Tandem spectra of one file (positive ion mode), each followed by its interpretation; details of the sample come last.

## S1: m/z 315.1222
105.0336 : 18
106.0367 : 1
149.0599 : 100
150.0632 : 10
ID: Likely Diethylene glycol dibenzoate, O=C(OCCOCCOC(=O)c1ccccc1)c1ccccc1 (C18H18O5, [M+H]+). Estimated probability 0.84. RT 8.8 min.
Chance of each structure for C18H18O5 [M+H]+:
84% Diethylene glycol dibenzoate, O=C(OCCOCCOC(=O)c1ccccc1)c1ccccc1
16% something else
Peaks:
149.0599 = C9H9O2+ (piece *CCOC(=O)c1ccccc1)
105.0336 = C7H5O+ benzoyl

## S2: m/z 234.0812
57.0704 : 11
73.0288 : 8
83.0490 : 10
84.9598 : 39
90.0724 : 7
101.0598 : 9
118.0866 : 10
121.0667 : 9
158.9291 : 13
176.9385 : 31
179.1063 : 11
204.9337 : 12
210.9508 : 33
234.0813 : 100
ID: Fragments with one fitting formula: 118.0866 C5H12NO2+, 73.0288 C3H5O2+, 57.0704 C4H9+. Formula: undetermined. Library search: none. RT 8.8 min.

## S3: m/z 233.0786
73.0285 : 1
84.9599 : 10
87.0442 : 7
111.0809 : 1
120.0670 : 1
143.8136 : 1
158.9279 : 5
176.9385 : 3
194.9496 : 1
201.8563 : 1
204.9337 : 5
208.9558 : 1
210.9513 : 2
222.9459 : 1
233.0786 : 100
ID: Reads as inorganic or metal-containing ion. This scan alone may not settle the call. Estimated probability 0.78. RT 8.8 min.

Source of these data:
Organism: Homo sapiens
MS platform: Q Exactive
Material: oral cavity swab
Extract: ethanol-water (9:1)
Method: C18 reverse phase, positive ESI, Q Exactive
Time: day 3
